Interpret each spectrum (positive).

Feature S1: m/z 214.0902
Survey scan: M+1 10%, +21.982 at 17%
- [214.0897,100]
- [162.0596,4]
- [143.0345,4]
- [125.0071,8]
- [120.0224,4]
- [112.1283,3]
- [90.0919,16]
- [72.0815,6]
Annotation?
Ion formula probably C7H18NO4S+. The selected precursor is its M+2 isotope peak. tR 1625 s. Collision energy 35.

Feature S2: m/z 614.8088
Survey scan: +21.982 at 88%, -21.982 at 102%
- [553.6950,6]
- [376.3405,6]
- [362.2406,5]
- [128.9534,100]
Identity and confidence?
Likely inorganic or metal-containing ion. tR 1591 s. Collision energy 35.

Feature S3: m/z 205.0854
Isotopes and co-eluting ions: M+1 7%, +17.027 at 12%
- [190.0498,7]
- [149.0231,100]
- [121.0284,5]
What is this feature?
[M+H-H2O]+ of C12H14O4; probably Monobutyl phthalate, CCCCOC(=O)c1ccccc1C(=O)O or a near isomer. tR 1666 s. Collision energy 35.
Ranked candidates for C12H14O4 [M+H-H2O]+: Monobutyl phthalate, CCCCOC(=O)c1ccccc1C(=O)O 0.40; not listed 0.60
Assigned peaks: 121.0284 C7H5O2+ loss of C5H8O; 149.0231 C8H5O3+ loss of C4H8

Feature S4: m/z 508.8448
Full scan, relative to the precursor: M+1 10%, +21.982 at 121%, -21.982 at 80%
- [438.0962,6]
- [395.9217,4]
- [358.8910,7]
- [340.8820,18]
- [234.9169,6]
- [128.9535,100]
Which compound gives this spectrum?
Likely inorganic or metal-containing ion. tR 1598 s. Collision energy 35.

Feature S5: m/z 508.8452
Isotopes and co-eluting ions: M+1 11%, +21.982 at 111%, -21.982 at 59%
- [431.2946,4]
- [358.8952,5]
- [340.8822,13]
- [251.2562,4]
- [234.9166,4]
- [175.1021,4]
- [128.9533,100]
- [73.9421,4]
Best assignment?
Likely inorganic or metal-containing ion. tR 1574 s. Collision energy 35.

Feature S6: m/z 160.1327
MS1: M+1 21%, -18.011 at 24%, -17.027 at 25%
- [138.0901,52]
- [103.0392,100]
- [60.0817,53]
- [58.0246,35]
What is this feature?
Ion formula probably C8H18NO2+. Some main peaks are unassigned, so the spectrum may be mixed. tR 1646 s. Collision energy 35.

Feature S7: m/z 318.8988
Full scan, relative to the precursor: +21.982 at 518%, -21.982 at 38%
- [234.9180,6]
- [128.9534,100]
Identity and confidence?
Likely inorganic or metal-containing ion. tR 1669 s. Collision energy 35.

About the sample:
Organism or sample type: Mus musculus
MS platform: Thermo Q Exactive Orbitrap
Run details: genotype: wild type; method: HILIC, polarity switching, 13C-glucose tracing; material: placenta; chromatography: HILIC; SeQuant ZIC-HILIC (150 x 2.1mm,5um)
Dataset: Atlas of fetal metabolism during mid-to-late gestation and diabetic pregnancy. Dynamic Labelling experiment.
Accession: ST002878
